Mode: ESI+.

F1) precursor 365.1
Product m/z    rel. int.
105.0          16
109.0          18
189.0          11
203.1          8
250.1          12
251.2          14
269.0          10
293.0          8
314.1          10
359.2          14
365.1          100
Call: Best ion formula, uncertain: C20H22NaO5+. This ion alone may not settle the call. Elutes at 54 s.

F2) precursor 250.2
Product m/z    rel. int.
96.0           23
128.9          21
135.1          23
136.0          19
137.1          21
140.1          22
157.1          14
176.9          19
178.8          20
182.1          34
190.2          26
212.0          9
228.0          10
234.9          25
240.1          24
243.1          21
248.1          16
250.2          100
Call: Best ion formula, uncertain: C13H25NNaO2+. This ion alone may not settle the call. Elutes at 295 s.

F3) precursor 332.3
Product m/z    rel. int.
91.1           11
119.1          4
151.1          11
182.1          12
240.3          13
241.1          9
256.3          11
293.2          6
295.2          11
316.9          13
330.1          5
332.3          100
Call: Best ion formula, uncertain: C23H42N+. Elutes at 397 s.

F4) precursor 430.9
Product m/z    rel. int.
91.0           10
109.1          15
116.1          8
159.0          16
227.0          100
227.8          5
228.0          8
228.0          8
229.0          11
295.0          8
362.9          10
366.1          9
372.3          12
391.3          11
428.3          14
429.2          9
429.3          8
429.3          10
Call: Likely inorganic or metal-containing ion. This scan alone may not settle the call. Elutes at 552 s.

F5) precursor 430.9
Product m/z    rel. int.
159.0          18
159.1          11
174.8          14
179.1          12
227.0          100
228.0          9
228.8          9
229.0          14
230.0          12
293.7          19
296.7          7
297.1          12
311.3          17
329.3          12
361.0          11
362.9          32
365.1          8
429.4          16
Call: Likely inorganic or metal-containing ion. This scan alone may not settle the call. Elutes at 556 s.

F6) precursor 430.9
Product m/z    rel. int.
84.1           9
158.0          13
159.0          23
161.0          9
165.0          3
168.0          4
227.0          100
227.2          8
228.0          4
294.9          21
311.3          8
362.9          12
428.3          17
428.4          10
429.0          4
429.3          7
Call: Likely inorganic or metal-containing ion. Elutes at 562 s.

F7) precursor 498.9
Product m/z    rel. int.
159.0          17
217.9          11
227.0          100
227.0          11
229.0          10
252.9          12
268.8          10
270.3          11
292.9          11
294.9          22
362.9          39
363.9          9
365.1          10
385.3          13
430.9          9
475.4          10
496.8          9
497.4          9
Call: Likely inorganic or metal-containing ion. Elutes at 572 s.

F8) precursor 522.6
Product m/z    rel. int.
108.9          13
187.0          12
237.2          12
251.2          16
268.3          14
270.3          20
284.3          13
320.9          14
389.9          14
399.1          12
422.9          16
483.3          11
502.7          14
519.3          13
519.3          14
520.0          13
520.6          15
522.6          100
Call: Best ion formula, uncertain: C36H76N+. This scan alone may not settle the call. Elutes at 578 s.

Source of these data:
Sample origin: Homo sapiens
Acquired on: maXis
Run details: material: skin swab; extract: ethanol-water (1:1); clinical group: healthy; method: electrospray ionization (positive), C18 reverse phase, maXis Impact
Title: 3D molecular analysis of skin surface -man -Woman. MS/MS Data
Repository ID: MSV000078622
